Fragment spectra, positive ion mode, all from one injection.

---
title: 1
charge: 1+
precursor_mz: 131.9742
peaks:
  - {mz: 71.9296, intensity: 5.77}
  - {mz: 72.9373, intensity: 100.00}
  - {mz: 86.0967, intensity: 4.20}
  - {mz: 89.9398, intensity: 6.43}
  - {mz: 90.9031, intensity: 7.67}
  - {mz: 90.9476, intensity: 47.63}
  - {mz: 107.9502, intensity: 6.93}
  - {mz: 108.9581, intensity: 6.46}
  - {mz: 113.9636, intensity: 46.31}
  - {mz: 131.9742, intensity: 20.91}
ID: Reads as inorganic or metal-containing ion. tR 112 s.

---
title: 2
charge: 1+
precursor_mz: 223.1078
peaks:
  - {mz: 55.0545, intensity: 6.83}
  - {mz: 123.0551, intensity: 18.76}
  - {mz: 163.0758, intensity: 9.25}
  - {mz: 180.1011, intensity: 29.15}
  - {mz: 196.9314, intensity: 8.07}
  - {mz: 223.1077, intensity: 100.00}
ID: Ion formula probably C11H15N2O3+. tR 113 s.
Chance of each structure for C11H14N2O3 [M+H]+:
5-[(E)-but-2-enyl]-5-prop-2-enyl-1,3-diazinane-2,4,6-trione, C=CCC1(CC=CC)C(=O)NC(=O)NC1=O 0.24
none of these 0.76
Peak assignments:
55.0545 C4H7+ (C7H8N2O3 lost)
123.0551 C6H7N2O+ (C5H8O2 lost)
163.0758 C10H11O2+ (CH4N2O lost)
180.1011 C10H14NO2+ (HNCO lost)
223.1077 precursor

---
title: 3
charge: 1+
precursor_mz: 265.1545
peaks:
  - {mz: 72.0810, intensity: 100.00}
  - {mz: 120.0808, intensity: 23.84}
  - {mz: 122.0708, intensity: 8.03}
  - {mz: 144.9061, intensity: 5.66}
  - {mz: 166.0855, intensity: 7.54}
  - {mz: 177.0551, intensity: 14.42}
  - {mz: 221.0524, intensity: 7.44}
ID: Likely Valylphenylalanine, CC(C)C(N)C(=O)NC(Cc1ccccc1)C(=O)O or a close isomer (C14H20N2O3, [M+H]+). tR 118 s.
Chance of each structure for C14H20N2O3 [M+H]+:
Valylphenylalanine, CC(C)C(N)C(=O)NC(Cc1ccccc1)C(=O)O 0.46
none of these 0.54
Peak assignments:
72.0810 C4H10N+ (C10H11NO3 lost)
120.0808 C8H10N+ (C6H11NO3 lost)
166.0855 C9H12NO2+ (C5H9NO lost)
177.0551 C10H9O3+ (C4H12N2 lost)

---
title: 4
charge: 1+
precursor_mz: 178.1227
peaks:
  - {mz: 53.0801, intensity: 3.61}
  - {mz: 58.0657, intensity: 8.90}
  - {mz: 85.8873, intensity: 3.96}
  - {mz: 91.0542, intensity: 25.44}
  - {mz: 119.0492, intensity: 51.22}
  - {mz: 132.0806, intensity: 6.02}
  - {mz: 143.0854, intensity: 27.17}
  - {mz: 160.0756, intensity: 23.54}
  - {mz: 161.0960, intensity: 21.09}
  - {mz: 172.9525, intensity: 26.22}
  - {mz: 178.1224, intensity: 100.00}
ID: Ion C11H16NO+, likely [M+H]+ of C11H15NO; structure open. A better scan would help confirm this. tR 114 s.
Chance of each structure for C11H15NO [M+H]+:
2-butylbenzamide, CCCCc1ccccc1C(N)=O 0.10
Phenmetrazine, CC1NCCOC1c1ccccc1 0.03
none of these 0.87
Peak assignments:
58.0657 C3H8N+ (C8H8O lost)
91.0542 C7H7+ (C4H9NO lost)
119.0492 C8H7O+ (C3H9N lost)
132.0806 C9H10N+ (C2H6O lost)
143.0854 C11H11+ (H2O + NH3 lost)
161.0960 C11H13O+ (NH3 lost)
178.1224 precursor

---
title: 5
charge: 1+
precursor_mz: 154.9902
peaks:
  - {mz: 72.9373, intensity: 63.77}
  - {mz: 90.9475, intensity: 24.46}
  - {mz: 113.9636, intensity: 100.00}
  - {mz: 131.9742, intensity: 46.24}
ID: Reads as inorganic or metal-containing ion. tR 116 s.

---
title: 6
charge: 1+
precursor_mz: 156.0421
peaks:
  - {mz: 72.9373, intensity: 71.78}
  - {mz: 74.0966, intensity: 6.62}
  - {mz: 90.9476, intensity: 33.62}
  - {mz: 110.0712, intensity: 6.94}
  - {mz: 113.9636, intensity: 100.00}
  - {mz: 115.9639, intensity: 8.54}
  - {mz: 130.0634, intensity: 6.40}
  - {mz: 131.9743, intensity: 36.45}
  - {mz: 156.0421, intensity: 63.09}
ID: Not annotated. tR 107 s.

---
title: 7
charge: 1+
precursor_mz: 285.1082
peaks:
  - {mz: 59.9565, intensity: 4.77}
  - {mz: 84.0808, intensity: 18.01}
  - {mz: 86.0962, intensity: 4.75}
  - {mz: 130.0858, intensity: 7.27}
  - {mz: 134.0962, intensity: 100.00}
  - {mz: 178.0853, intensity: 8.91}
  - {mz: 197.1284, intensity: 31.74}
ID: Formula candidates: C12H17N2O6+ (88% of fragment height). Top candidate: [M+H]+ of C12H16N2O6. Under C12H17N2O6+: fragments: 197.1284 C10H17N2O2+, 178.0853 C10H12NO2+, 134.0962 C9H12N+, 130.0858 C6H12NO2+, 86.0962 C5H12N+, 84.0808 C5H10N+. tR 117 s.

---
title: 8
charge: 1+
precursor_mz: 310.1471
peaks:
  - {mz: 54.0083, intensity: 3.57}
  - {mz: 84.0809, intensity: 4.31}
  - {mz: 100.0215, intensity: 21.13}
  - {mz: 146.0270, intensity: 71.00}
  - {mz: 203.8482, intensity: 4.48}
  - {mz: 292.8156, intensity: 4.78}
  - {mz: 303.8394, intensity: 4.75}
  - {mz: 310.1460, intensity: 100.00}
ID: Ion formula probably C16H24NO3S+. A better scan would help confirm this. tR 118 s.
Peak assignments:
84.0809 C5H10N+
100.0215 C4H6NS+
146.0270 C5H8NO2S+ (C11H16O lost)
310.1460 precursor

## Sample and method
Species: Mus musculus
Acquired on: Q Exactive
Preparation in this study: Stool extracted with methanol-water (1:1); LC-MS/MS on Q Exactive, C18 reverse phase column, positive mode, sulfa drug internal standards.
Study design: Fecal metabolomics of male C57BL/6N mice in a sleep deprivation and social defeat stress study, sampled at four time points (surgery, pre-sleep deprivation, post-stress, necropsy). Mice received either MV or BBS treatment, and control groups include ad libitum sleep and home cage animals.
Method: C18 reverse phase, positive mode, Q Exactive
Sleep: sleep deprivation
Latitude and longitude as deposited: 42.06 N, 87.67 W
Strain: C57BL/6N
Treatment: BBS (control)
Extract: methanol-water (1:1)
Time: surgery
Material: stool
Data set: ONR Primary - Stool
